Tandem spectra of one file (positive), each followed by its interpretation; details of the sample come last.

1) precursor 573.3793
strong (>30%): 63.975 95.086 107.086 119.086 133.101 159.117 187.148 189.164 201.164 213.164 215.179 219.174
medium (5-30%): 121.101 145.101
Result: Fragments with one fitting formula: 159.117 C12H15+, 145.101 C11H13+, 119.086 C9H11+, 107.086 C8H11+, 95.086 C7H11+. Retention time: 6.3 min.

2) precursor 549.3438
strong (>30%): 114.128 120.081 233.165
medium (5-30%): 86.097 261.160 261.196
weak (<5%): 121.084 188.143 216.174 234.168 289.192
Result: Fragments with one fitting formula: 120.081 C8H10N+, 114.128 C7H16N+, 86.097 C5H12N+. Retention time: 6.3 min.

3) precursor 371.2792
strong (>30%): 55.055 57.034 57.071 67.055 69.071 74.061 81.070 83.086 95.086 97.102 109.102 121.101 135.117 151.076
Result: Fragments with one fitting formula: 109.102 C8H13+, 97.102 C7H13+, 95.086 C7H11+, 83.086 C6H11+, 81.070 C6H9+, 74.061 C3H8NO+, 69.071 C5H9+, 67.055 C5H7+, 57.071 C4H9+, 57.034 C3H5O+, 55.055 C4H7+. Retention time: 6.2 min.

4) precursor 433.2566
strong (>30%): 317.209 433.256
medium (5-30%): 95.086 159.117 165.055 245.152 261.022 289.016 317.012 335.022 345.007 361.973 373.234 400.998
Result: Fragments with one fitting formula: 159.117 C12H15+, 95.086 C7H11+. Retention time: 6.2 min.

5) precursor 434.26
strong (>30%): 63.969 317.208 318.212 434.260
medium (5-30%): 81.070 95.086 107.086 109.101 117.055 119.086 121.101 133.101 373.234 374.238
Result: Best ion formula, uncertain: C23H38NaO6+. Retention time: 6.3 min.

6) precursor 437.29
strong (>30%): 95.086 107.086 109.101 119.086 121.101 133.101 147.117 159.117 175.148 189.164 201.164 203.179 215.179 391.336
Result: Fragments with one fitting formula: 159.117 C12H15+, 147.117 C11H15+, 119.086 C9H11+, 109.101 C8H13+, 107.086 C8H11+, 95.086 C7H11+. Retention time: 6.4 min.

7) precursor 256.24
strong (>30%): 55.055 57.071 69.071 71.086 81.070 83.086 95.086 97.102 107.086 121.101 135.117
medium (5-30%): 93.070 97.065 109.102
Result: Fragments with one fitting formula: 109.102 C8H13+, 97.102 C7H13+, 97.065 C6H9O+, 95.086 C7H11+, 83.086 C6H11+, 81.070 C6H9+, 71.086 C5H11+, 69.071 C5H9+, 57.071 C4H9+, 55.055 C4H7+. Retention time: 6.6 min.

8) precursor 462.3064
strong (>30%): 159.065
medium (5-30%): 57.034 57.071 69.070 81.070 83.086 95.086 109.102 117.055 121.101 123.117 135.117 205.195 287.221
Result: Fragments with one fitting formula: 123.117 C9H15+, 117.055 C5H9O3+, 109.102 C8H13+, 95.086 C7H11+, 83.086 C6H11+, 81.070 C6H9+, 69.070 C5H9+, 57.071 C4H9+, 57.034 C3H5O+. Retention time: 6.2 min.

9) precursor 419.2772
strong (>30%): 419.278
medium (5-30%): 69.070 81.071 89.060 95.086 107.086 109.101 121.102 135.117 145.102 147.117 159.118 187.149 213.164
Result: Fragments with one fitting formula: 147.117 C11H15+, 145.102 C11H13+, 109.101 C8H13+, 107.086 C8H11+, 95.086 C7H11+, 89.060 C4H9O2+, 81.071 C6H9+, 69.070 C5H9+. Retention time: 6.6 min.

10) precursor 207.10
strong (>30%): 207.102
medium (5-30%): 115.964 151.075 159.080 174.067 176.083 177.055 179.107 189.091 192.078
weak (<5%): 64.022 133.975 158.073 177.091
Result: Not annotated. Retention time: 6.3 min.

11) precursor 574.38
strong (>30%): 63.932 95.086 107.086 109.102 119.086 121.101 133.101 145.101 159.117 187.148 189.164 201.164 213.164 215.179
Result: Best ion formula, uncertain: C34H53O7+. What was isolated is the M+1 isotope of that ion. Retention time: 6.3 min.

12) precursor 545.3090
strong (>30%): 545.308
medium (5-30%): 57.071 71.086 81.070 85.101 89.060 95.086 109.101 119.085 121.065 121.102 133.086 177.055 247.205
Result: Fragments with one fitting formula: 121.065 C8H9O+, 119.085 C9H11+, 109.101 C8H13+, 95.086 C7H11+, 89.060 C4H9O2+, 85.101 C6H13+, 81.070 C6H9+, 71.086 C5H11+, 57.071 C4H9+. Retention time: 6.5 min.

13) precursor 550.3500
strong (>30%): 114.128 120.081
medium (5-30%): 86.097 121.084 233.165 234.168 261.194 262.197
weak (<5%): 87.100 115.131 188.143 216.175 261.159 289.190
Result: Fragments with one fitting formula: 120.081 C8H10N+, 114.128 C7H16N+, 86.097 C5H12N+. Retention time: 6.3 min.

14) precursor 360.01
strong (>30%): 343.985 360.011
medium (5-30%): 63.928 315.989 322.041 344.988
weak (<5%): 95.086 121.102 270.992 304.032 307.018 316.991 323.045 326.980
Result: Fragments with one fitting formula: 95.086 C7H11+. Retention time: 6.4 min.

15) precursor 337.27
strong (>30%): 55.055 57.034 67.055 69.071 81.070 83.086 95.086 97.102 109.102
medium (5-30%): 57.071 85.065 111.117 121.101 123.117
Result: Fragments with one fitting formula: 123.117 C9H15+, 111.117 C8H15+, 109.102 C8H13+, 97.102 C7H13+, 95.086 C7H11+, 85.065 C5H9O+, 83.086 C6H11+, 81.070 C6H9+, 69.071 C5H9+, 67.055 C5H7+, 57.071 C4H9+, 57.034 C3H5O+, 55.055 C4H7+. Retention time: 6.6 min.

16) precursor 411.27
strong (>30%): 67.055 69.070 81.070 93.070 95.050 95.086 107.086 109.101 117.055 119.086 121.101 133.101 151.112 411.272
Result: Fragments with one fitting formula: 119.086 C9H11+, 117.055 C5H9O3+, 109.101 C8H13+, 107.086 C8H11+, 95.086 C7H11+, 95.050 C6H7O+, 93.070 C7H9+, 81.070 C6H9+, 69.070 C5H9+, 67.055 C5H7+. Retention time: 6.2 min.

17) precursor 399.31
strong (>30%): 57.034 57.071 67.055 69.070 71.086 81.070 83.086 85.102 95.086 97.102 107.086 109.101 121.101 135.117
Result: Fragments with one fitting formula: 109.101 C8H13+, 107.086 C8H11+, 97.102 C7H13+, 95.086 C7H11+, 85.102 C6H13+, 83.086 C6H11+, 81.070 C6H9+, 71.086 C5H11+, 69.070 C5H9+, 67.055 C5H7+, 57.071 C4H9+, 57.034 C3H5O+. Retention time: 6.3 min.

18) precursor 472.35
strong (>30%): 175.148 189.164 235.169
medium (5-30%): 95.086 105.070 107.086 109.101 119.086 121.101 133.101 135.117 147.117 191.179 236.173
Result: The ion is C30H47O4+. What was isolated is the M+1 isotope of that ion. Retention time: 6.4 min.

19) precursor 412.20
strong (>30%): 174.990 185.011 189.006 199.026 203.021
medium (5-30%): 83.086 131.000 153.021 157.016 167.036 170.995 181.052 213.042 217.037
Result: Fragments with one fitting formula: 83.086 C6H11+. Retention time: 6.6 min.

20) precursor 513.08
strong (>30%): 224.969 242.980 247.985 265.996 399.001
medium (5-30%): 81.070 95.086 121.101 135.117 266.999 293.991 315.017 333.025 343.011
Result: Fragments with one fitting formula: 95.086 C7H11+, 81.070 C6H9+. Retention time: 6.2 min.

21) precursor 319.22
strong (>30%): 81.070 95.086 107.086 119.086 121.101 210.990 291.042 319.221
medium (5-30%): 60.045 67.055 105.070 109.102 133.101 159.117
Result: Fragments with one fitting formula: 159.117 C12H15+, 119.086 C9H11+, 109.102 C8H13+, 107.086 C8H11+, 105.070 C8H9+, 95.086 C7H11+, 81.070 C6H9+, 67.055 C5H7+, 60.045 C2H6NO+. Retention time: 6.2 min.

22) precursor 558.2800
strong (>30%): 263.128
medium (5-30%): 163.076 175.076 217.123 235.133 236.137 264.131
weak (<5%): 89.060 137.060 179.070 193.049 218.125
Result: Best ion formula, uncertain: C31H41O9+. What was isolated is the M+1 isotope of that ion. Retention time: 6.6 min.

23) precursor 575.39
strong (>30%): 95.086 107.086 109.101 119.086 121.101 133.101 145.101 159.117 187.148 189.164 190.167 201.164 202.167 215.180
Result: Fragments with one fitting formula: 159.117 C12H15+, 145.101 C11H13+, 119.086 C9H11+, 109.101 C8H13+, 107.086 C8H11+, 95.086 C7H11+. Retention time: 6.3 min.

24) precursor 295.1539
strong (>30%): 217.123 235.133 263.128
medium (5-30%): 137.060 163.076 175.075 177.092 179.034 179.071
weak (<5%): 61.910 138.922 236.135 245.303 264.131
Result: No annotation. Retention time: 6.6 min.

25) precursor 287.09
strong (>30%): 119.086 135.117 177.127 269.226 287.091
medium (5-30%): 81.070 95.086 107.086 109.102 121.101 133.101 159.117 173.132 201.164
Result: Fragments with one fitting formula: 159.117 C12H15+, 119.086 C9H11+, 109.102 C8H13+, 107.086 C8H11+, 95.086 C7H11+, 81.070 C6H9+. Retention time: 6.2 min.

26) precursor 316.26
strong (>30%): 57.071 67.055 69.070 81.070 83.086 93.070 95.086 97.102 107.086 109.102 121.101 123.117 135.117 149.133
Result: Fragments with one fitting formula: 149.133 C11H17+, 123.117 C9H15+, 109.102 C8H13+, 107.086 C8H11+, 97.102 C7H13+, 95.086 C7H11+, 93.070 C7H9+, 83.086 C6H11+, 81.070 C6H9+, 69.070 C5H9+, 67.055 C5H7+, 57.071 C4H9+. Retention time: 6.6 min.

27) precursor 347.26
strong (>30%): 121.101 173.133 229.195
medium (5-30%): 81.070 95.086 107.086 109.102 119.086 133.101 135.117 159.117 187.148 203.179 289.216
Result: Fragments with one fitting formula: 173.133 C13H17+, 159.117 C12H15+, 119.086 C9H11+, 109.102 C8H13+, 107.086 C8H11+, 95.086 C7H11+, 81.070 C6H9+. Retention time: 6.3 min.

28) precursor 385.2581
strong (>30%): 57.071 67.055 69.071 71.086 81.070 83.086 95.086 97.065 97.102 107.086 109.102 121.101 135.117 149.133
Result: Fragments with one fitting formula: 149.133 C11H17+, 109.102 C8H13+, 107.086 C8H11+, 97.102 C7H13+, 97.065 C6H9O+, 95.086 C7H11+, 83.086 C6H11+, 81.070 C6H9+, 71.086 C5H11+, 69.071 C5H9+, 67.055 C5H7+, 57.071 C4H9+. Retention time: 6.1 min.

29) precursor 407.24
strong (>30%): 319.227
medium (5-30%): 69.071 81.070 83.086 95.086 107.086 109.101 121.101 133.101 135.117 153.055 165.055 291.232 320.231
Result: Fragments with one fitting formula: 109.101 C8H13+, 107.086 C8H11+, 95.086 C7H11+, 83.086 C6H11+, 81.070 C6H9+, 69.071 C5H9+. Retention time: 6.6 min.

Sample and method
Source: Euphorbiaceae
MS platform: Q-Exactive Plus
Preparation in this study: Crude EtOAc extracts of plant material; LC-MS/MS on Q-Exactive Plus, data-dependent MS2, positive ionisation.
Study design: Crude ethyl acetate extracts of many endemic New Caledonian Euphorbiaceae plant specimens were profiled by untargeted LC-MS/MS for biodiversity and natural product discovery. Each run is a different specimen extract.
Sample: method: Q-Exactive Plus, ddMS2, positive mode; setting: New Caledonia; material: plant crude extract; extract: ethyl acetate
Data set: New Caledonian Euphorbiaceae part2
